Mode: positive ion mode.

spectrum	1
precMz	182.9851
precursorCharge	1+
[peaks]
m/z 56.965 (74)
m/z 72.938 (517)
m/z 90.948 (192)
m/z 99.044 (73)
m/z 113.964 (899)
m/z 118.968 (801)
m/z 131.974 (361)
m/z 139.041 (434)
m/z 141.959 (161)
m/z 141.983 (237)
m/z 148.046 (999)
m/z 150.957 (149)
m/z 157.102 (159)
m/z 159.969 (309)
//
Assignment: Reads as inorganic or metal-containing ion. (p = 0.80). Eluted at 314 s.

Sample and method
Source: Rattus norvegicus
Acquired on: Q Exactive
Preparation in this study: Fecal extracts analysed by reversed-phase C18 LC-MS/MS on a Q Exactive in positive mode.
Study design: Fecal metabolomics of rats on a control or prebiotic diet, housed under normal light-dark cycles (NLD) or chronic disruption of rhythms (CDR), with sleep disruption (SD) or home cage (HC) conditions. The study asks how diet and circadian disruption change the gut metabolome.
Treatment: prebiotic diet
Material: feces
Setting: chronic disruption of rhythms
Study: ONR Primary - Rat - fecal
